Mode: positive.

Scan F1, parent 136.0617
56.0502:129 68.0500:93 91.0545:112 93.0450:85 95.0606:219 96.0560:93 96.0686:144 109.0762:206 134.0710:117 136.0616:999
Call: Ion formula C5H6N5+; adduct and structure open. RT 4.6 min.

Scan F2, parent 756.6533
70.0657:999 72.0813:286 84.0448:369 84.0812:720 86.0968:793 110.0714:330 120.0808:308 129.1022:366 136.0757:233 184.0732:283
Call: Small ions: 120.0808 C8H10N+, 110.0714 C5H8N3+, 86.0968 C5H12N+, 84.0812 C5H10N+, 84.0448 C4H6NO+, 72.0813 C4H10N+, 70.0657 C4H8N+. Commonly read as 120.0808 (phenylalanine immonium), 110.0714 (histidine immonium), 84.0812 (lysine or pipecolate immonium), though other structures fit. RT 5.8 min.

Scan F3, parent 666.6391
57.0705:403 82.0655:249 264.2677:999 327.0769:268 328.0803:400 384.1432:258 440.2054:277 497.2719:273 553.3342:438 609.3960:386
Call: C42H84NO4+; most likely C42H83NO4 as [M+H]+. No structure assigned. Some main peaks are unassigned, so the spectrum may be mixed. RT 5.2 min.

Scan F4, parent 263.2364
55.0549:344[C4H7+] 67.0548:748[C5H7+ (C13H24O lost)] 81.0704:999[C6H9+ (C12H22O lost)] 82.0655:560 93.0703:406[C7H9+ (C11H22O lost)] 95.0859:765[C7H11+ (C11H20O lost)] 107.0857:308[C8H11+ (C10H20O lost)] 109.1015:402[C8H13+ (C10H18O lost)] 245.2253:297 263.2361:573[C18H31O+ precursor]
Call: Ion formula C18H31O+; adduct and structure open. Likely class: Fatty Acyls. Confidence 1.00. RT 5.2 min.

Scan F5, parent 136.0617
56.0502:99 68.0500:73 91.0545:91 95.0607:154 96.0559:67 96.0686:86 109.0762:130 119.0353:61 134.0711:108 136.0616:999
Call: Ion formula C5H6N5+; adduct and structure open. RT 4.2 min.

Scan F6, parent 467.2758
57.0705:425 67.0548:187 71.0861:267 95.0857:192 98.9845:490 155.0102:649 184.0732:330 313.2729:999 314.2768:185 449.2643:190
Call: Small ions: 95.0857 C7H11+, 71.0861 C5H11+, 67.0548 C5H7+, 57.0705 C4H9+. RT 3.5 min.

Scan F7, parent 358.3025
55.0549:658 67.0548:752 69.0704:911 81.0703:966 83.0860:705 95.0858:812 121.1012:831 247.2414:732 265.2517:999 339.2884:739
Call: Likely the lipid MG 18:1 (C21H40O4, [M+H]+). What was isolated is the M+1 isotope of that ion. Confidence 0.82. RT 3.3 min.

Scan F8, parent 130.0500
56.0502:42[C3H6N+ (C2H2O3 lost)] 69.0703:32 82.0656:41 84.0448:999[C4H6NO+ (CH2O2 lost)] 84.0812:82 85.0480:39 86.0968:623 128.0423:142 128.0704:41 130.0498:170[C5H8NO3+ precursor]
Call: [M+H]+ of C5H7NO3; probably Pyroglutamic acid, O=C1CCC(C(=O)O)N1 or a near isomer. Confidence 0.76. RT 5.9 min.
Candidates for C5H7NO3 [M+H]+, with the chance of each: Pyroglutamic acid, O=C1CCC(C(=O)O)N1: 0.41; 4-hydroxy-2,3-dihydro-1H-pyrrole-2-carboxylic acid, O=C(O)C1CC(O)=CN1: 0.03; none of these: 0.56

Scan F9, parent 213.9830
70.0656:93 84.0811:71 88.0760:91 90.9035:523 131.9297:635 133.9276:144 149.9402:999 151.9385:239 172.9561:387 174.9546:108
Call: Reads as inorganic or metal-containing ion. Confidence 0.80. RT 5.9 min.

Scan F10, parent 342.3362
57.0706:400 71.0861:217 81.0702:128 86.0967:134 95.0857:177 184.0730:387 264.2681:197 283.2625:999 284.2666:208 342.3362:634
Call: Precursor loses C3H9N to 283.2625. Small ions: 95.0857 C7H11+, 86.0967 C5H12N+, 81.0702 C6H9+, 71.0861 C5H11+, 57.0706 C4H9+. RT 5.3 min.

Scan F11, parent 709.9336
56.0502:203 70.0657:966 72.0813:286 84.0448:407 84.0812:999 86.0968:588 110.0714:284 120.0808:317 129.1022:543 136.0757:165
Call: Small ions: 120.0808 C8H10N+, 110.0714 C5H8N3+, 86.0968 C5H12N+, 84.0812 C5H10N+, 84.0448 C4H6NO+, 72.0813 C4H10N+, 70.0657 C4H8N+, 56.0502 C3H6N+. Commonly read as 120.0808 (phenylalanine immonium), 110.0714 (histidine immonium), 84.0812 (lysine or pipecolate immonium), though other structures fit. RT 5.8 min.

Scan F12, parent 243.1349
67.0549:222[C5H7+ (C7H8N6 lost)] 81.0703:271[C6H9+ (C6H6N6 lost)] 95.0859:209[C7H11+ (C5H4N6 lost)] 112.0508:426 113.0347:223 161.0821:999[C8H9N4+ (C4H6N2 lost)] 202.1079:571 220.1179:305 241.1721:207 243.1361:430[C12H15N6+ precursor]
Call: Best ion formula, uncertain: C12H15N6+. This ion alone may not settle the call. Confidence 0.72. RT 5.3 min.

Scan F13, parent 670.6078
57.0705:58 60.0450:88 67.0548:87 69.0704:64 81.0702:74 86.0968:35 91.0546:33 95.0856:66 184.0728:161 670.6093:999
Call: Small ions: 95.0856 C7H11+, 91.0546 C7H7+, 86.0968 C5H12N+, 81.0702 C6H9+, 69.0704 C5H9+, 67.0548 C5H7+, 60.0450 C2H6NO+, 57.0705 C4H9+. Commonly read as 91.0546 (benzyl or tropylium), though other structures fit. RT 3.6 min.

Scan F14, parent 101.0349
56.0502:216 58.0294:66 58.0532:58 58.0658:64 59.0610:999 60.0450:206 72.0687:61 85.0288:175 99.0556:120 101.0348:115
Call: C3H5N2O2+; most likely C3H4N2O2 as [M+H]+. No structure assigned. Some main peaks are unassigned, so the spectrum may be mixed. RT 4.5 min.

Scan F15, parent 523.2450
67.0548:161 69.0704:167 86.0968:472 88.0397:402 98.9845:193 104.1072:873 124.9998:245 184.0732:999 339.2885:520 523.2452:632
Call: Small ions: 104.1072 C5H14NO+, 88.0397 C3H6NO2+, 86.0968 C5H12N+, 69.0704 C5H9+, 67.0548 C5H7+. Commonly read as 104.1072 (choline), though other structures fit. RT 3.2 min.

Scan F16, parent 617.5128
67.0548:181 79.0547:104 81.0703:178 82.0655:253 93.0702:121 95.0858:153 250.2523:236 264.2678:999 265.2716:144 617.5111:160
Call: Best ion formula, uncertain: C39H69O5+. Some main peaks are unassigned, so the spectrum may be mixed. RT 4.6 min.

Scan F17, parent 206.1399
73.0653:343 83.0609:520[C4H7N2+ (C6H9N3 lost)] 115.9642:337 116.0529:391 120.0810:336[C8H10N+ (C2H6N4 lost)] 122.0714:306[C6H8N3+ (C4H8N2 lost)] 124.0869:464[C6H10N3+ (C4H6N2 lost)] 148.0866:567[C8H10N3+ (C2H6N2 lost)] 165.1132:999[C8H13N4+ (C2H3N lost)] 206.1396:310[C10H16N5+ precursor]
Call: Best ion formula, uncertain: C10H16N5+. This scan alone may not settle the call. Confidence 0.85. RT 4.9 min.

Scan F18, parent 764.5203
59.0610:135 67.0548:102[C5H7+] 81.0703:81[C6H9+] 86.0968:310[C5H12N+] 91.0545:101[C7H7+] 101.0712:188 124.9997:213[C2H6O4P+] 184.0731:999[C5H15NO4P+] 185.0767:109 623.5013:148
Call: Best ion formula, uncertain: C43H75NO8P+. Confidence 0.76. RT 5.2 min.

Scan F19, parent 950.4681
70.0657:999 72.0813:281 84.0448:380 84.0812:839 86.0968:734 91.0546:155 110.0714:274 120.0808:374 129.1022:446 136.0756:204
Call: Small ions: 120.0808 C8H10N+, 110.0714 C5H8N3+, 91.0546 C7H7+, 86.0968 C5H12N+, 84.0812 C5H10N+, 84.0448 C4H6NO+, 72.0813 C4H10N+, 70.0657 C4H8N+. Commonly read as 120.0808 (phenylalanine immonium), 110.0714 (histidine immonium), 91.0546 (benzyl or tropylium), though other structures fit. RT 5.8 min.

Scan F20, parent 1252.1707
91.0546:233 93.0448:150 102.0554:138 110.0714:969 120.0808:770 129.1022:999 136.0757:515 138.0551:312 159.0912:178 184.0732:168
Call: Small ions: 159.0912 C10H11N2+, 120.0808 C8H10N+, 110.0714 C5H8N3+, 102.0554 C4H8NO2+, 93.0448 C5H5N2+, 91.0546 C7H7+. Commonly read as 159.0912 (tryptophan immonium), 120.0808 (phenylalanine immonium), 110.0714 (histidine immonium), though other structures fit. RT 5.8 min.

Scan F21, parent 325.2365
55.0550:180[C4H7+] 62.0607:175 67.0548:194[C5H7+] 69.0704:163[C5H9+] 71.0861:155[C5H11+] 79.0546:122[C6H7+] 81.0703:210[C6H9+] 95.0858:181[C7H11+] 293.2104:999[C18H29O3+ (CH4O lost)] 294.2138:181
Call: A weak lead: FA 18:3;O2 methyl ester, C19H32O4, [M+H]+. Confidence 0.63. RT 3.2 min.

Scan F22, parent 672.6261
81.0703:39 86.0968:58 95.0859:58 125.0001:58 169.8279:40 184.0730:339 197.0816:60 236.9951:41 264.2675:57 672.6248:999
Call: Small ions: 95.0859 C7H11+, 86.0968 C5H12N+, 81.0703 C6H9+. Tentative formulas, best first: C42H83NNaO3+ (score 0.10, explains 72%). RT 5.3 min.

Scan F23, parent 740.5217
57.0706:403[C4H9+] 67.0548:536[C5H7+] 81.0703:602[C6H9+] 91.0546:448[C7H7+] 95.0858:491[C7H11+] 184.0732:555[C5H15NO4P+] 313.2728:443[C19H37O3+] 599.5024:999[C39H67O4+ (C2H8NO4P lost)] 600.5055:387 601.5173:578[C39H69O4+ (C2H6NO4P lost)]
Call: Best ion formula, uncertain: C41H75NO8P+. Likely class: Glycerophospholipids. Confidence 0.89. RT 5.1 min.

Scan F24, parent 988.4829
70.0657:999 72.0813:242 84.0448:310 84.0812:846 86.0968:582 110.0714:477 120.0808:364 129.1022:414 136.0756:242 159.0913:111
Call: Small ions: 159.0913 C10H11N2+, 120.0808 C8H10N+, 110.0714 C5H8N3+, 86.0968 C5H12N+, 84.0812 C5H10N+, 84.0448 C4H6NO+, 72.0813 C4H10N+, 70.0657 C4H8N+. Commonly read as 120.0808 (phenylalanine immonium), 110.0714 (histidine immonium), 86.0968 (leucine or isoleucine immonium), though other structures fit. RT 5.9 min.

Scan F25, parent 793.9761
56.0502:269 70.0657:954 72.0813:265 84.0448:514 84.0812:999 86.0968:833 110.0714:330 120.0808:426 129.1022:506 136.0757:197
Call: Small ions: 120.0808 C8H10N+, 110.0714 C5H8N3+, 86.0968 C5H12N+, 84.0812 C5H10N+, 84.0448 C4H6NO+, 72.0813 C4H10N+, 70.0657 C4H8N+, 56.0502 C3H6N+. Commonly read as 120.0808 (phenylalanine immonium), 110.0714 (histidine immonium), 84.0812 (lysine or pipecolate immonium), though other structures fit. RT 5.8 min.

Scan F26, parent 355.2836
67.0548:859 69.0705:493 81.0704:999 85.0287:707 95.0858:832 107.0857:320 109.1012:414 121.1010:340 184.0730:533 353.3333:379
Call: Small ions: 121.1010 C9H13+, 109.1012 C8H13+, 107.0857 C8H11+, 95.0858 C7H11+, 85.0287 C4H5O2+, 81.0704 C6H9+, 69.0705 C5H9+, 67.0548 C5H7+. RT 4.8 min.

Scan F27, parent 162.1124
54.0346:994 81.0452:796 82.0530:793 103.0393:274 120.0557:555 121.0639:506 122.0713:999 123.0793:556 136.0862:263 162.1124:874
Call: Best ion formula, uncertain: C7H16NO3+. Some main peaks are unassigned, so the spectrum may be mixed. RT 3.9 min.

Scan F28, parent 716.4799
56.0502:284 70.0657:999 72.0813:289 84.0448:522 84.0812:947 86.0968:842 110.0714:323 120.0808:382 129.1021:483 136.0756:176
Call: Small ions: 120.0808 C8H10N+, 110.0714 C5H8N3+, 86.0968 C5H12N+, 84.0812 C5H10N+, 84.0448 C4H6NO+, 72.0813 C4H10N+, 70.0657 C4H8N+, 56.0502 C3H6N+. Commonly read as 120.0808 (phenylalanine immonium), 110.0714 (histidine immonium), 84.0812 (lysine or pipecolate immonium), though other structures fit. Tentative formulas, best first: C35H66N5O10+ (score 0.12, explains 94%). RT 5.8 min.

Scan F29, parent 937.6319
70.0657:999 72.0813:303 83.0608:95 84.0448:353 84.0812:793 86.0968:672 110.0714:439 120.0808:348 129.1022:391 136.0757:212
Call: Small ions: 120.0808 C8H10N+, 110.0714 C5H8N3+, 86.0968 C5H12N+, 84.0812 C5H10N+, 84.0448 C4H6NO+, 83.0608 C4H7N2+, 72.0813 C4H10N+, 70.0657 C4H8N+. Commonly read as 120.0808 (phenylalanine immonium), 110.0714 (histidine immonium), 86.0968 (leucine or isoleucine immonium), though other structures fit. RT 5.9 min.

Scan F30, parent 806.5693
60.0814:78[C3H10N+] 70.0657:368[C4H8N+] 72.0813:144[C4H10N+] 84.0812:229[C5H10N+] 86.0968:561[C5H12N+] 110.0715:91 120.0808:84[C8H10N+] 124.9998:213[C2H6O4P+] 129.1022:109 184.0731:999[C5H15NO4P+]
Call: Likely the lipid PC 38:6 (C46H80NO8P, [M+H]+). This scan alone may not settle the call. Confidence 0.74. RT 5.7 min.

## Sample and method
Species: Mus musculus
MS platform: Q Exactive Plus
Study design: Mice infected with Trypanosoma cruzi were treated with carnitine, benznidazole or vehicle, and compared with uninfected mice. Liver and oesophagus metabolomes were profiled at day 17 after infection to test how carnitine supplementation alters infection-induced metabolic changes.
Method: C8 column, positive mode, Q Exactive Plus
Strain: C3H/HeJ
Material: oesophagus
Treatment: infected, benznidazole
Time: 17 days after infection
Health: acute Chagas disease
Dataset: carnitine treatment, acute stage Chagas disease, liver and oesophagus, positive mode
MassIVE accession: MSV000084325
